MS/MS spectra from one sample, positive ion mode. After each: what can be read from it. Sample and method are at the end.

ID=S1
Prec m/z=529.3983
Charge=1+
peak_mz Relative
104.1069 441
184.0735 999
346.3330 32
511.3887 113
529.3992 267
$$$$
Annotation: Neutral losses: H2O to 511.3887. Ranked ion formulas (unconfirmed): C32H53N2O4+, score 0.81. If right, neutral C32H52N2O4, [M+H]+. Under C32H53N2O4+: fragment formulas: 511.3887 C32H51N2O3+, 104.1069 C5H14NO+. Observed at 8.1 min.

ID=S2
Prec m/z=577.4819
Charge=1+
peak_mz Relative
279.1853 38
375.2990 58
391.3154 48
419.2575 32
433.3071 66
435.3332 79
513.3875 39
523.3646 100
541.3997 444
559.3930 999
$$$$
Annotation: The ion is C36H65O5+. This scan alone may not settle the call. Much of the strong signal is not assigned to this ion. Observed at 8.2 min.

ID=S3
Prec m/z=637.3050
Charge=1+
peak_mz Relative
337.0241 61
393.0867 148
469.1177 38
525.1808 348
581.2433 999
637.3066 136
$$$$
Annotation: Neutral losses: C4H8 to 581.2433. Ranked ion formulas (unconfirmed): C29H49O15+, score 0.86; C27H50NaO15+, score 0.08. If right, neutral C29H48O15, [M+H]+. Under C29H49O15+: fragment formulas: 581.2433 C25H41O15+, 525.1808 C21H33O15+, 393.0867 C11H21O15+, 337.0241 C7H13O15+. Observed at 8.3 min.

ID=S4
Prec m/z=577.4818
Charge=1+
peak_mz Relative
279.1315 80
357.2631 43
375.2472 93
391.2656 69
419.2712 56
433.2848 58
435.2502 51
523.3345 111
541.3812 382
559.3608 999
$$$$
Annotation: The ion is C36H65O5+. This scan alone may not settle the call. Much of the strong signal is not assigned to this ion. Observed at 8.4 min.

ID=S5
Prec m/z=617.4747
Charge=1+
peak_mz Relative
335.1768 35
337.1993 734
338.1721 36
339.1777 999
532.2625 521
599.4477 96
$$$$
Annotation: Ion formula probably C36H66NaO6+. This scan alone may not settle the call. Observed at 8.4 min.
Peak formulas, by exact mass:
  339.1777: C16H28NaO6+
  337.1993: C17H30NaO5+

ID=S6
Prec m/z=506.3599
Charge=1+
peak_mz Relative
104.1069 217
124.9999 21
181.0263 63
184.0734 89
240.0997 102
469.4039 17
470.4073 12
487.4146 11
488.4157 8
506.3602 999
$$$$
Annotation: C26H53NO6P+; most likely C26H52NO6P as [M+H]+. No structure assigned. Class: Glycerophospholipids. Observed at 8.4 min.
Peak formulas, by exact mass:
  506.3602: precursor
  240.0997: C8H19NO5P+
  184.0734: C5H15NO4P+
  181.0263: C5H10O5P+
  124.9999: C2H6O4P+
  104.1069: C5H14NO+

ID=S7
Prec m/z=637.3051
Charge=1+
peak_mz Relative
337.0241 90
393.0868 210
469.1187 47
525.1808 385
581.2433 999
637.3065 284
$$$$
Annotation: Neutral losses: C4H8 to 581.2433. Ranked ion formulas (unconfirmed): C29H49O15+, score 0.80. If right, neutral C29H48O15, [M+H]+. Under C29H49O15+: fragments: 581.2433 C25H41O15+, 525.1808 C21H33O15+, 469.1187 C17H25O15+, 393.0868 C11H21O15+, 337.0241 C7H13O15+. Observed at 8.5 min.

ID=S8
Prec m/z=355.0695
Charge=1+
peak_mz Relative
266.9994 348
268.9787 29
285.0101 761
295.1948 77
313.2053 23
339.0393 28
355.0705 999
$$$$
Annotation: Likely siloxane background ion. Observed at 8.8 min.

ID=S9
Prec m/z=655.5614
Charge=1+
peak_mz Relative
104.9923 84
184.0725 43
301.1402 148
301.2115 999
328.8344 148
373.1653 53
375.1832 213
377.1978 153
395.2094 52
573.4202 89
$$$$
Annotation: Ion formula probably C38H75N2O6+. This scan alone may not settle the call. Observed at 8.8 min.
Peak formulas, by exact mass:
  301.2115: C15H29N2O4+

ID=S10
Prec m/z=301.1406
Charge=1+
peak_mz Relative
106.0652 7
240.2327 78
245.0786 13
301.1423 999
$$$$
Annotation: Ion formula probably C16H22NaO4+. Observed at 8.9 min.

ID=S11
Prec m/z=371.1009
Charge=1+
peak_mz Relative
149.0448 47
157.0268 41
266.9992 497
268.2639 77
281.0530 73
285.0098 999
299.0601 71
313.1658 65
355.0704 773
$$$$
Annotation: Likely siloxane background ion. This scan alone may not settle the call. Observed at 8.9 min.

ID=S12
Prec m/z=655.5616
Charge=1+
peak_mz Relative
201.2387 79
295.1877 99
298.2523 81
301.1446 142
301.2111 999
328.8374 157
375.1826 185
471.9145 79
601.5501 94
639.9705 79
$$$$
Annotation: Ion formula probably C38H75N2O6+. Observed at 8.9 min.

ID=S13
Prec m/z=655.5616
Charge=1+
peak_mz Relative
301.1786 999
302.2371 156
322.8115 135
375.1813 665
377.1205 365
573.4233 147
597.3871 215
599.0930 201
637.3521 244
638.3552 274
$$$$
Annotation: Ion formula probably C38H75N2O6+. This scan alone may not settle the call. Observed at 9.0 min.

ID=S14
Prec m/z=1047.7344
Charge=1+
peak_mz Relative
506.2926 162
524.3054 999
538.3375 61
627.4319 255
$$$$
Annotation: Ion formula probably C52H109N2O14P2+. This scan alone may not settle the call. Much of the strong signal is not assigned to this ion. Observed at 9.2 min.

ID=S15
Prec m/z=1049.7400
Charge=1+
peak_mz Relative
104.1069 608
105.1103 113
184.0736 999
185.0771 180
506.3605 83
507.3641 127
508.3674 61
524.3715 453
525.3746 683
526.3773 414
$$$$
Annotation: The ion is C52H109N2O14P2+. The selected precursor is its M+2 isotope peak. Observed at 9.2 min.

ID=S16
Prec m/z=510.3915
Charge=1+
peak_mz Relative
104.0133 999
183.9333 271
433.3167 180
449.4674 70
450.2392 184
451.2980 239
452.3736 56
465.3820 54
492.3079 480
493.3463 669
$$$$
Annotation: Ion formula probably C26H57NO6P+. Much of the strong signal is not assigned to this ion. Observed at 10.1 min.

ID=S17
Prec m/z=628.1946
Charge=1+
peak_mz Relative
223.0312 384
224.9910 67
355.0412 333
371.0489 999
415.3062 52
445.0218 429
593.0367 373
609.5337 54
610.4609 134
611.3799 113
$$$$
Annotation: Likely siloxane background ion. This scan alone may not settle the call. Observed at 10.2 min.

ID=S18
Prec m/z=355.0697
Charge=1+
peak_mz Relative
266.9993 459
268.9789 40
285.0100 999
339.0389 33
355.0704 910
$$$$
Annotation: Likely siloxane background ion. Observed at 10.3 min.

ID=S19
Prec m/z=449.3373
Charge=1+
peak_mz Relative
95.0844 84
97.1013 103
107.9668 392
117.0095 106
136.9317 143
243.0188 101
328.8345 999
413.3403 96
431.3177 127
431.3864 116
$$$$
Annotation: Ion formula probably C26H45N2O4+. This scan alone may not settle the call. Observed at 10.7 min.

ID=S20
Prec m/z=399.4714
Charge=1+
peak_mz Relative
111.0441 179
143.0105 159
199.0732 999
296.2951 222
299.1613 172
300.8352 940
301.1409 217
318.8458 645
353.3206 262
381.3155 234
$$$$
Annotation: Low-mass fragments fit 111.0441 C6H7O2+. Observed at 10.8 min.

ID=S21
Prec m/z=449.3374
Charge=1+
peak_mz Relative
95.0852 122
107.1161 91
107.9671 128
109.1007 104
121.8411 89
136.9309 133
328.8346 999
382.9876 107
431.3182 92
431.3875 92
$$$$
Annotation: Ion formula probably C26H45N2O4+. This scan alone may not settle the call. Observed at 10.9 min.

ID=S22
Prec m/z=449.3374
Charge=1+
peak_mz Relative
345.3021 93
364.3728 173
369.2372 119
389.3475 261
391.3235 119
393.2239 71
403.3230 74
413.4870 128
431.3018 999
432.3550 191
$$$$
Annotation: Ion formula probably C26H45N2O4+. This scan alone may not settle the call. Observed at 10.9 min.
Peak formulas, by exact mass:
  431.3018: C26H41NO4+•

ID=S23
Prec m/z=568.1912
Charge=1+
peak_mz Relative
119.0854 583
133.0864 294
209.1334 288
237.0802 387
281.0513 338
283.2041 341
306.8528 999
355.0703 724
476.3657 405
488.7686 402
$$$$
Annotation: Low-mass fragments fit 133.0864 C6H13O3+, 119.0854 C9H11+. Often a marker: 133.0864 (polyethylene glycol unit); isomers are possible. Observed at 11.1 min.

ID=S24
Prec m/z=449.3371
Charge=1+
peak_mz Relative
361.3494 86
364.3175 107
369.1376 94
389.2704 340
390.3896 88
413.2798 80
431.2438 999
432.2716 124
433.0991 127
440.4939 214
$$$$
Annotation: Ion formula probably C26H45N2O4+. This scan alone may not settle the call. Much of the strong signal is not assigned to this ion. Observed at 11.2 min.

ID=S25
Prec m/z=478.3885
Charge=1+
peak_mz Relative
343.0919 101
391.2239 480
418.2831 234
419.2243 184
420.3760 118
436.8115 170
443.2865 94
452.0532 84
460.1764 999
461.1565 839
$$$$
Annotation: Ion formula probably C29H52NO4+. This scan alone may not settle the call. Much of the strong signal is not assigned to this ion. Observed at 11.3 min.

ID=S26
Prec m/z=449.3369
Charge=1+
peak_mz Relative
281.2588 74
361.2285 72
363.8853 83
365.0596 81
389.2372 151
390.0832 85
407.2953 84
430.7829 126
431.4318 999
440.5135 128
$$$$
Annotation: Ion formula probably C26H45N2O4+. This scan alone may not settle the call. Much of the strong signal is not assigned to this ion. Observed at 11.3 min.

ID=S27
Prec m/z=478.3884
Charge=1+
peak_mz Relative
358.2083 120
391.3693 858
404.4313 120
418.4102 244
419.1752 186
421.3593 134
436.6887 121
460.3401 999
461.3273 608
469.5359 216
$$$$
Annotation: Ion formula probably C29H52NO4+. This scan alone may not settle the call. Much of the strong signal is not assigned to this ion. Observed at 11.4 min.

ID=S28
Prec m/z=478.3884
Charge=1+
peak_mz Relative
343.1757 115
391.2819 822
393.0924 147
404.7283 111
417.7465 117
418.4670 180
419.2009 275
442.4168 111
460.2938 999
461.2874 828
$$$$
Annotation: Ion formula probably C29H52NO4+. This scan alone may not settle the call. Much of the strong signal is not assigned to this ion. Observed at 11.6 min.

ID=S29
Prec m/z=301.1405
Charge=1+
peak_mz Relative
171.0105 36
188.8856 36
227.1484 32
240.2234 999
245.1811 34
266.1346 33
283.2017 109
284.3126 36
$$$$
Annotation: The ion is C16H22NaO4+. This scan alone may not settle the call. Much of the strong signal is not assigned to this ion. Observed at 11.7 min.

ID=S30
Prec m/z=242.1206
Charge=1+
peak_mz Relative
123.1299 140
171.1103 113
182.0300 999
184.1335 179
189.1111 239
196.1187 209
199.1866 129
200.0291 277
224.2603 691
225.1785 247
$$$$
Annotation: Ion formula probably C12H20NO2S+. This scan alone may not settle the call. Much of the strong signal is not assigned to this ion. Observed at 11.7 min.

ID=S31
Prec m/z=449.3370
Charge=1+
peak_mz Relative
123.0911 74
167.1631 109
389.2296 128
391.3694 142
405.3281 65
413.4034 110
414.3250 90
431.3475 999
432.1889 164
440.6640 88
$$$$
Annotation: Ion formula probably C26H45N2O4+. This scan alone may not settle the call. Much of the strong signal is not assigned to this ion. Observed at 11.8 min.

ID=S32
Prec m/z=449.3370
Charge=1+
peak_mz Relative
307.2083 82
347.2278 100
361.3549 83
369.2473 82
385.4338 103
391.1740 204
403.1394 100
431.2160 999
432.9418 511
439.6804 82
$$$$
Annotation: Ion formula probably C26H45N2O4+. This scan alone may not settle the call. Much of the strong signal is not assigned to this ion. Observed at 12.0 min.

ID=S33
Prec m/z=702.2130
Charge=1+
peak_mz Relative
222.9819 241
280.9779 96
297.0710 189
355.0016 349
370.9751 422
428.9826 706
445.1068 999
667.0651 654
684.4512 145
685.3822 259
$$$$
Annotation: Likely siloxane background ion. This scan alone may not settle the call. Observed at 12.1 min.

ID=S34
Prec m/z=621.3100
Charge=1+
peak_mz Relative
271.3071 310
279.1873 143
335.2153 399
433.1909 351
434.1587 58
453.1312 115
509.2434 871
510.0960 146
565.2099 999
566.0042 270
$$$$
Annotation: The ion is C33H51O7P2+. This scan alone may not settle the call. Observed at 12.1 min.

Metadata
Organism or sample type: Homo sapiens
Instrument: LTQ Velos ETD
Clinical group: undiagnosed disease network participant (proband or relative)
Material: blood plasma
Method: LC-MS/MS lipidomics positive mode
Title: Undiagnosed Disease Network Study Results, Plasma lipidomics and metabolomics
